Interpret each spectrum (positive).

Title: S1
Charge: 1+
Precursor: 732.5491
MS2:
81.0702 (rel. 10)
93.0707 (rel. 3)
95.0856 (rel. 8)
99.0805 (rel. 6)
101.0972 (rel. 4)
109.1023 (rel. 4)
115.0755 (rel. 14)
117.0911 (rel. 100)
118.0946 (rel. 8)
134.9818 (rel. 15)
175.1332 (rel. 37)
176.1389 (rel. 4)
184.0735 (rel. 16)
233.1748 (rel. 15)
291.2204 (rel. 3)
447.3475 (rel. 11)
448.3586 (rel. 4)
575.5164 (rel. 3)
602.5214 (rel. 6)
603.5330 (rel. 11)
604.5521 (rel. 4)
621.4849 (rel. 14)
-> Tentatively PPG (12), CC(O)COC(C)COC(C)COC(C)COC(C)COC(C)COC(C)COC(C)COC(C)COC(C)COC(C)COC(C)CO (C36H74O13, [M+NH4]+). Class: Organooxygen compounds. This scan alone may not settle the call. Confidence 0.62. Eluted at 4.9 min.
Possible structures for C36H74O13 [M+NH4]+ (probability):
PPG (12), CC(O)COC(C)COC(C)COC(C)COC(C)COC(C)COC(C)COC(C)COC(C)COC(C)COC(C)COC(C)CO, p=62%
OCCCOCCCOCCCOCCCOCCCOCCCOCCCOCCCOCCCOCCCOCCCOCCCO, p=4%
none of these, p=34%
Annotated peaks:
81.0702: C6H9+
95.0856: C7H11+
99.0805: C6H11O+
115.0755: C6H11O2+
117.0911: C6H13O2+
175.1332: C9H19O3+
184.0735: C9H12O4+•
233.1748: C12H25O4+

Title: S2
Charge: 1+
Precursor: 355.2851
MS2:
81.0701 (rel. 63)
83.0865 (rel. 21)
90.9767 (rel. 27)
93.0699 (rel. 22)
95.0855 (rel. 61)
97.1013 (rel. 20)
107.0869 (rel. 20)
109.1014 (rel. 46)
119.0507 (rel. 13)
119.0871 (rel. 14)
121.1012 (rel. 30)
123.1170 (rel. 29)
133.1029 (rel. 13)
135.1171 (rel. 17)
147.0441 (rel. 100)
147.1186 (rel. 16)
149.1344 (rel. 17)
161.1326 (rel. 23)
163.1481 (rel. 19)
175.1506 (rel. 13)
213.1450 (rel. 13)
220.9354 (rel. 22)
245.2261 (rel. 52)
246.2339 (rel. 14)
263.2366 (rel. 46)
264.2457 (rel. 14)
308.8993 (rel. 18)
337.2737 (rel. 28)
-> Composition C21H39O4+; not identified further. Class: Fatty Acyls. Confidence 1.00. Eluted at 4.9 min.
Annotated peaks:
81.0701: C6H9+
83.0865: C6H11+
93.0699: C7H9+
95.0855: C7H11+
97.1013: C7H13+
109.1014: C8H13+
121.1012: C9H13+
123.1170: C9H15+
135.1171: C10H15+
161.1326: C12H17+
163.1481: C12H19+
245.2261: C18H29+
246.2339: C18H30+•
263.2366: C18H31O+
337.2737: C21H37O3+

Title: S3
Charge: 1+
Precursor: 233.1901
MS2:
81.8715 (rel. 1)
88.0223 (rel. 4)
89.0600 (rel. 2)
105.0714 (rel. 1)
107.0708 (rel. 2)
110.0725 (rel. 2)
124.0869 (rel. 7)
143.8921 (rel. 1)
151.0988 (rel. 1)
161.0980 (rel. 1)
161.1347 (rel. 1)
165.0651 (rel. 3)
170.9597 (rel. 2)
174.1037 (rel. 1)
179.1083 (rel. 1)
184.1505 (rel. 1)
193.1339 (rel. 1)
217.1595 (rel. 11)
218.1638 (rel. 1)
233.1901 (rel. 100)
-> Ion formula probably C16H25O+. Eluted at 5.0 min.

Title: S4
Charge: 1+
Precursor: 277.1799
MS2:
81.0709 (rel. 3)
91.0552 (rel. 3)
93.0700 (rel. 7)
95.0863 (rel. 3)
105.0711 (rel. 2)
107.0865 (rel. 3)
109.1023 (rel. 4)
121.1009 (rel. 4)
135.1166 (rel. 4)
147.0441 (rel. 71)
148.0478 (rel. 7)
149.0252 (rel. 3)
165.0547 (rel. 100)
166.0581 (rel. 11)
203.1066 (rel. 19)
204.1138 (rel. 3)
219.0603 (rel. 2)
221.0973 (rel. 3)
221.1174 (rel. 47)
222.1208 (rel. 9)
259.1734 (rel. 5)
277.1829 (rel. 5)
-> Tentatively 3,5-Di-tert-butyl-4-hydroxycinnamic acid, (E)-, CC(C)(C)c1cc(C=CC(=O)O)cc(C(C)(C)C)c1O (C17H24O3, [M+H]+). Class: Cinnamic acids and derivatives. Confidence 0.69. Eluted at 5.1 min.
Possible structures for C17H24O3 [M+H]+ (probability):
3,5-Di-tert-butyl-4-hydroxycinnamic acid, (E)-, CC(C)(C)c1cc(C=CC(=O)O)cc(C(C)(C)C)c1O, p=69%
6,8-ditert-butyl-2-hydroxy-2,3-dihydrochromen-4-one, CC(C)(C)c1cc2c(c(C(C)(C)C)c1)OC(O)CC2=O, p=4%
none of these, p=27%
Annotated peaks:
93.0700: C7H9+
121.1009: C9H13+
135.1166: C10H15+
147.0441: C9H7O2+
165.0547: C9H9O3+
203.1066: C13H15O2+
221.1174: C13H17O3+
277.1829: C17H25O3+ precursor

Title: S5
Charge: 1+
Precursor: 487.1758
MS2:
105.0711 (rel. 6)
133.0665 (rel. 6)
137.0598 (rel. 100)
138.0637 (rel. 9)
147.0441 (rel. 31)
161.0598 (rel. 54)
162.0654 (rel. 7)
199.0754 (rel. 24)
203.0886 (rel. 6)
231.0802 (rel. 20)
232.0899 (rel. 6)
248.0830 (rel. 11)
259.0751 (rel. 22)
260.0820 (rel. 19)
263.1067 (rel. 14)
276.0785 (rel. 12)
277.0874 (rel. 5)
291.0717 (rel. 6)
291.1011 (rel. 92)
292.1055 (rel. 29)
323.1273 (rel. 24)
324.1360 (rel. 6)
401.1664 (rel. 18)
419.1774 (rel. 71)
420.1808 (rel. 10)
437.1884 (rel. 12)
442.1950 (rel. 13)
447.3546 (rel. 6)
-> C29H27O7+; most likely C29H26O7 as [M+H]+. No structure assigned. Confidence 0.86. Eluted at 5.0 min.
Annotated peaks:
137.0598: C8H9O2+
147.0441: C9H7O2+
161.0598: C10H9O2+
199.0754: C13H11O2+
231.0802: C17H11O+
248.0830: C17H12O2+•
259.0751: C18H11O2+
263.1067: C18H15O2+
276.0785: C18H12O3+•
291.1011: C19H15O3+
323.1273: C20H19O4+

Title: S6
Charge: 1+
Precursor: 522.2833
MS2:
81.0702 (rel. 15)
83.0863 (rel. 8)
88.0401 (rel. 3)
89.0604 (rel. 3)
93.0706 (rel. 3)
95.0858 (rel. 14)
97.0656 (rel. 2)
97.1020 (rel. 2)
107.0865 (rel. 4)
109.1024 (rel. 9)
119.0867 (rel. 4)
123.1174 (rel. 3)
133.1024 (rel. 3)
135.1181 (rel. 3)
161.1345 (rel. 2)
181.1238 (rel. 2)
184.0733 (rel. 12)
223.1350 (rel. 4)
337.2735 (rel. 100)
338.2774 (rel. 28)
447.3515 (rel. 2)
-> Probably LPS 18:2, C24H44NO9P, as [M+H]+. Confidence 0.83. Eluted at 4.9 min.
Annotated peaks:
81.0702: C6H9+
83.0863: C6H11+
95.0858: C7H11+
184.0733: C5H15NO4P+
337.2735: C21H37O3+

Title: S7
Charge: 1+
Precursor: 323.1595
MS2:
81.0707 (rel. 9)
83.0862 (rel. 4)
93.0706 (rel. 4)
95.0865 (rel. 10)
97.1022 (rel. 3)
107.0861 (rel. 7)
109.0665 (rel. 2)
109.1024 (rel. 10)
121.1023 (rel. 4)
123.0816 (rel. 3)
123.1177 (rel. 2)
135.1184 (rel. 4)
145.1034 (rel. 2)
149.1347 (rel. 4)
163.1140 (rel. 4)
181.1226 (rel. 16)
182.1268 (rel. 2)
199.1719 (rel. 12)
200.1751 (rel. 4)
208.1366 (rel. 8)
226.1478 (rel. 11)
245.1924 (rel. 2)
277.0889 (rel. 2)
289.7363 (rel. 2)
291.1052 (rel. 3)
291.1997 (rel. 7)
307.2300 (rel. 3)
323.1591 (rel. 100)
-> Small ions: 107.0861 C8H11+, 93.0706 C7H9+, 83.0862 C6H11+. Eluted at 5.0 min.

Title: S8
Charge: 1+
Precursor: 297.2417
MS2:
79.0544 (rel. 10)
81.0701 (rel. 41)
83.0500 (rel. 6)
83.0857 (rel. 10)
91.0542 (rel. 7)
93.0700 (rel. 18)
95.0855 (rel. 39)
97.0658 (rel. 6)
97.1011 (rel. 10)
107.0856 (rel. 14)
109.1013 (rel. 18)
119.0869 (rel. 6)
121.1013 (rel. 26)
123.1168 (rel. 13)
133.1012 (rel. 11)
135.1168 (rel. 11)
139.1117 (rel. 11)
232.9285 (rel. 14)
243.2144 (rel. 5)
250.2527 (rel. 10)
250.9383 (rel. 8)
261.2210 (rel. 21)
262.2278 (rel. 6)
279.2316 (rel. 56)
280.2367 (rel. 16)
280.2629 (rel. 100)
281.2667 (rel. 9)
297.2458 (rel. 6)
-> Composition C18H33O3+; not identified further. Confidence 1.00. Eluted at 4.9 min.
Annotated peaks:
79.0544: C6H7+
81.0701: C6H9+
83.0500: C5H7O+
83.0857: C6H11+
91.0542: C7H7+
93.0700: C7H9+
95.0855: C7H11+
97.0658: C6H9O+
97.1011: C7H13+
107.0856: C8H11+
109.1013: C8H13+
121.1013: C9H13+
123.1168: C9H15+
133.1012: C10H13+
135.1168: C10H15+
139.1117: C9H15O+
261.2210: C18H29O+
279.2316: C18H31O2+
297.2458: C18H33O3+ precursor

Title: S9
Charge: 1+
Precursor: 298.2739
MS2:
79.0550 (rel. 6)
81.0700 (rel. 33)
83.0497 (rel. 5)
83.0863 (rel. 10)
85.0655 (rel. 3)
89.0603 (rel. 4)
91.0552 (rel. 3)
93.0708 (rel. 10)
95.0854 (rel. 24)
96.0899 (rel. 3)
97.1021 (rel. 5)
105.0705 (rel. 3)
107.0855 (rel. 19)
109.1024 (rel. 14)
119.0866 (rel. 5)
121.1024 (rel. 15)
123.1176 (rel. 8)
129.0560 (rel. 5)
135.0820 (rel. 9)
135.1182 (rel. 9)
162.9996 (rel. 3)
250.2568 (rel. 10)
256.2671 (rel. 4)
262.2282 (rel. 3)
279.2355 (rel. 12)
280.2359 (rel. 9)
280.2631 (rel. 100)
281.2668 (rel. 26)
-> Composition C18H36NO2+; not identified further. This scan alone may not settle the call. Confidence 0.95. Eluted at 4.9 min.
Annotated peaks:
79.0550: C6H7+
81.0700: C6H9+
83.0497: C5H7O+
83.0863: C6H11+
93.0708: C7H9+
95.0854: C7H11+
97.1021: C7H13+
107.0855: C8H11+
123.1176: C9H15+
280.2631: C18H34NO+

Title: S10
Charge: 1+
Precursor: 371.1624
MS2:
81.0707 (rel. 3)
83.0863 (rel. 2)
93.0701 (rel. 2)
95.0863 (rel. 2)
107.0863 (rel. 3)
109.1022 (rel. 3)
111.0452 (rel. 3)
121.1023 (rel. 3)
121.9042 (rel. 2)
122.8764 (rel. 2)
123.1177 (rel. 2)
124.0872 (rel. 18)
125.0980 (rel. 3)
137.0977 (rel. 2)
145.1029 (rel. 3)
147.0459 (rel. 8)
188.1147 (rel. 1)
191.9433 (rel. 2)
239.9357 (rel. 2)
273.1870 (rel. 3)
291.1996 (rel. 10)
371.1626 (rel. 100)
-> Small ions: 124.0872 C6H10N3+, 93.0701 C7H9+. Eluted at 5.0 min.

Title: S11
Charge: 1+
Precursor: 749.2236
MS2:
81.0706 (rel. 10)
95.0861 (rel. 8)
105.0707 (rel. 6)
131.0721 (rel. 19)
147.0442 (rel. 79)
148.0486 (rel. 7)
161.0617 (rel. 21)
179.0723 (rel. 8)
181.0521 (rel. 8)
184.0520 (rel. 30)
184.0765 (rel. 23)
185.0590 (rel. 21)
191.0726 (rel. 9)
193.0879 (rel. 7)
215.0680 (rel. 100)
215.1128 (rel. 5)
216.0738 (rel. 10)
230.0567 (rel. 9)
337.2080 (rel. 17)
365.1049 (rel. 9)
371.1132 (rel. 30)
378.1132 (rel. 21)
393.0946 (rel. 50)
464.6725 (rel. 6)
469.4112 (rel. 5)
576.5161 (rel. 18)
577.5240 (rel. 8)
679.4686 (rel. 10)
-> C40H38NaO13+; most likely C40H38O13 as [M+Na]+. No structure assigned. Confidence 0.77. Eluted at 4.9 min.
Annotated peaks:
81.0706: C6H9+
95.0861: C7H11+
105.0707: C8H9+
147.0442: C9H7O2+
184.0520: C12H8O2+•
185.0590: C12H9O2+
215.0680: C11H12NaO3+
365.1049: C12H22NaO11+
371.1132: C20H19O7+
393.0946: C20H18NaO7+

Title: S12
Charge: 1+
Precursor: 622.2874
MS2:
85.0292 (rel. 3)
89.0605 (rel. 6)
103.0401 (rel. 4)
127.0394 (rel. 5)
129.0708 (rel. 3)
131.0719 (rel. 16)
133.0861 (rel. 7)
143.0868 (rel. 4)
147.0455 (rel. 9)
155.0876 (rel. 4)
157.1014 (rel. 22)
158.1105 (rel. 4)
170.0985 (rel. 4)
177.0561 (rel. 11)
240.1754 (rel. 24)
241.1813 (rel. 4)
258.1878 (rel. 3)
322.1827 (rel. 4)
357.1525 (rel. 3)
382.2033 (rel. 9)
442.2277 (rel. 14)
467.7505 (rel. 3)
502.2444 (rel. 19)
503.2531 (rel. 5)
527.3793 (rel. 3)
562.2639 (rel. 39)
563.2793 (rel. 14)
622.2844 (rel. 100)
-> Small ions: 157.1014 C12H13+, 133.0861 C6H13O3+, 127.0394 C6H7O3+. Often a marker: 133.0861 (polyethylene glycol unit); isomers are possible. Eluted at 4.9 min.

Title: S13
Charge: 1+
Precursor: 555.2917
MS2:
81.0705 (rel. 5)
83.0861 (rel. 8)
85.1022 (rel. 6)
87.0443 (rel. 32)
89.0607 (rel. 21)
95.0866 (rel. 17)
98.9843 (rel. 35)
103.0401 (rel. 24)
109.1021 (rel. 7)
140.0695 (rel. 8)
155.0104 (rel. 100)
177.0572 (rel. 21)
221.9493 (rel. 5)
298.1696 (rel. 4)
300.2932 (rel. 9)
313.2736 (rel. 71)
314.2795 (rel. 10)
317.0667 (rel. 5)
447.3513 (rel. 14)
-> Tentatively the lipid LPI 16:0 (C25H49O12P, [M+H-H2O]+). Confidence 0.68. Eluted at 5.0 min.
Annotated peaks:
81.0705: C6H9+
83.0861: C6H11+
85.1022: C6H13+
87.0443: C4H7O2+
89.0607: C4H9O2+
98.9843: H4O4P+
109.1021: C8H13+
155.0104: C3H8O5P+
313.2736: C19H37O3+

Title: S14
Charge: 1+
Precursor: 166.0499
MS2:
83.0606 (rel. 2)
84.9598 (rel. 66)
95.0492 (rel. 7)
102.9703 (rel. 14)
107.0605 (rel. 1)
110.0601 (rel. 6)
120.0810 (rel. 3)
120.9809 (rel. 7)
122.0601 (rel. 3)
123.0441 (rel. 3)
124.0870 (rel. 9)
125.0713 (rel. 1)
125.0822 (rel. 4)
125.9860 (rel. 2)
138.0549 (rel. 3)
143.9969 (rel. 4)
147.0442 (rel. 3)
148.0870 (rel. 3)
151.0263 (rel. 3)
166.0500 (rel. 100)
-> Reads as calcium adduct ion (CaC2H12N3O3+). Confidence 0.59. Eluted at 5.1 min.

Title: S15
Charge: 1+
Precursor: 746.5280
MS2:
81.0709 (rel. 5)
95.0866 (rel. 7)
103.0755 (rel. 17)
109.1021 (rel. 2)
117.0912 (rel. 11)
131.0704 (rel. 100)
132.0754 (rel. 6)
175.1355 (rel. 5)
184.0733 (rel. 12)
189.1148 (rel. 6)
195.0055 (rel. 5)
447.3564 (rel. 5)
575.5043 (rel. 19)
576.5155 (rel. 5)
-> Ion formula probably C36H76NO14+. This scan alone may not settle the call. Confidence 0.81. Eluted at 4.9 min.
Possible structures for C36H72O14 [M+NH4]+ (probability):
CC(O)COC(C)COC(C)COC(C)COC(C)COC(C)COC(C)COC(C)COC(C)COC(C)COC(C)COC(C)C(=O)O (in silico), p=7%
CC(O)COC(C)COC(C)COC(C)COC(C)COC(C)COC(C)COC(C)COC(C)COC(C)COC(C)COCCC(=O)O, p=3%
none of these, p=90%
Annotated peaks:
103.0755: C5H11O2+
117.0912: C6H13O2+
131.0704: C6H11O3+
184.0733: C9H12O4+•

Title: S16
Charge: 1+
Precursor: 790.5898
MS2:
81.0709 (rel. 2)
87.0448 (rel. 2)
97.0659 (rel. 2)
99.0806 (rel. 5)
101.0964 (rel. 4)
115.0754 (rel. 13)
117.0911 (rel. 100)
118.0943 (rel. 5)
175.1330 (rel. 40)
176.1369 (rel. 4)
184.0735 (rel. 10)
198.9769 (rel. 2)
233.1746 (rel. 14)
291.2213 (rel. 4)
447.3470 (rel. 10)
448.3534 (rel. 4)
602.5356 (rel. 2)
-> [M+NH4]+ of C39H80O14, probably CC(O)COC(C)COC(C)COC(C)COC(C)COC(C)COC(C)COC(C)COC(C)COC(C)COC(C)COC(C)COC(C)CO. Class: Organooxygen compounds. Confidence 0.75. Eluted at 5.1 min.
Possible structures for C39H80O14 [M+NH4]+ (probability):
CC(O)COC(C)COC(C)COC(C)COC(C)COC(C)COC(C)COC(C)COC(C)COC(C)COC(C)COC(C)COC(C)CO, p=75%
none of these, p=25%
Annotated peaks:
99.0806: C6H11O+
101.0964: C6H13O+
115.0754: C6H11O2+
117.0911: C6H13O2+
175.1330: C9H19O3+
233.1746: C12H25O4+

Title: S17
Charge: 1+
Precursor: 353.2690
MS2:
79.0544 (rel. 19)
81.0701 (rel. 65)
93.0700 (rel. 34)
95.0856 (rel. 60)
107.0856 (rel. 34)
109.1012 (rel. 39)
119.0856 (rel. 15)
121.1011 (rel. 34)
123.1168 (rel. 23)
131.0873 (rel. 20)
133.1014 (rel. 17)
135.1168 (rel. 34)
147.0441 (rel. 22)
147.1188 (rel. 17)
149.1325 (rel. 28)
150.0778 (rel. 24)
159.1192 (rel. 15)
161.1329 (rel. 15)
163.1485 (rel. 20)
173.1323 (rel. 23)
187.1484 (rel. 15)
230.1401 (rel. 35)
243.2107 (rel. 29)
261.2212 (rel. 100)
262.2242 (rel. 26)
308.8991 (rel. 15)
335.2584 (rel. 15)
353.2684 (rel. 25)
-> Tentatively the lipid MG 18:3 (C21H36O4, [M+H]+). Confidence 0.56. Eluted at 5.0 min.
Annotated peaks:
79.0544: C6H7+
81.0701: C6H9+
93.0700: C7H9+
95.0856: C7H11+
107.0856: C8H11+
109.1012: C8H13+
119.0856: C9H11+
121.1011: C9H13+
123.1168: C9H15+
133.1014: C10H13+
135.1168: C10H15+
147.0441: C9H7O2+
149.1325: C11H17+
161.1329: C12H17+
163.1485: C12H19+
173.1323: C13H17+
187.1484: C14H19+
243.2107: C18H27+
261.2212: C18H29O+
335.2584: C21H35O3+
353.2684: C21H37O4+ precursor

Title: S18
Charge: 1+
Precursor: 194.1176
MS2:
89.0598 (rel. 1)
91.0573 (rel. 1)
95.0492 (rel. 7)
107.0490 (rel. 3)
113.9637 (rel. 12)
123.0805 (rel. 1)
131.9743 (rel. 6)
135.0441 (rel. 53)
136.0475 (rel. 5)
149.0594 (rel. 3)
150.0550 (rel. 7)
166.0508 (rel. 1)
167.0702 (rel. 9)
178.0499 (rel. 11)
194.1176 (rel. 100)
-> C11H16NO2+; most likely C11H15NO2 as [M+H]+. No structure assigned. Confidence 0.73. Eluted at 5.1 min.
Annotated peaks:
95.0492: C6H7O+
107.0490: C7H7O+
135.0441: C8H7O2+
149.0594: C9H9O2+
150.0550: C8H8NO2+
194.1176: C11H16NO2+ precursor

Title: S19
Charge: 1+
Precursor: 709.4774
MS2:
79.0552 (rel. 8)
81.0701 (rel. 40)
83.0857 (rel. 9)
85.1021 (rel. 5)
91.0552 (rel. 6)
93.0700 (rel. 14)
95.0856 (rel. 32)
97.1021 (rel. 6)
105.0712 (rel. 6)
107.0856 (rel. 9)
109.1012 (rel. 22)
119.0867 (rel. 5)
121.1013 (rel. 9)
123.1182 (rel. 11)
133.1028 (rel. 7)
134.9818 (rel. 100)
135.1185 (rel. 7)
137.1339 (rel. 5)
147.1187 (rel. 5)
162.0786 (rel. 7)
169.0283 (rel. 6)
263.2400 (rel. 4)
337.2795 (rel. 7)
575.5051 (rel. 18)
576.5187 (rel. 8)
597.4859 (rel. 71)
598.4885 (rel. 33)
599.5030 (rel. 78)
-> C38H71NaO8P+; most likely C38H71O8P as [M+Na]+. No structure assigned. Class: Glycerophospholipids. Confidence 0.94. Eluted at 5.0 min.
Possible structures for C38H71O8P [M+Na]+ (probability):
CCCCCC=CCC=CCCCCCCCC(=O)OC(COC(=O)CCCCCCCCCCCCCCC)COP(=O)(O)OC, p=30%
CCCC=CCC=CCCCCCCCC(=O)OC(COC(=O)CCCCCCCCCCCCCCCCC)COP(=O)(O)OC, p=7%
none of these, p=63%
Annotated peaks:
79.0552: C6H7+
81.0701: C6H9+
83.0857: C6H11+
85.1021: C6H13+
91.0552: C7H7+
93.0700: C7H9+
95.0856: C7H11+
97.1021: C7H13+
107.0856: C8H11+
109.1012: C8H13+
121.1013: C9H13+
134.9818: CH5NaO4P+
575.5051: C37H67O4+
599.5030: C37H68NaO4+

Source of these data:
Species: Zea mays
Mass spectrometer: Q-Exactive
Preparation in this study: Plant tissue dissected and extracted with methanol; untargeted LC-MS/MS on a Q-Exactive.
Material: corn plant tissue
Extract: methanol
Treatment: untreated control
Title: Corn-Bacillus Interaction V
MassIVE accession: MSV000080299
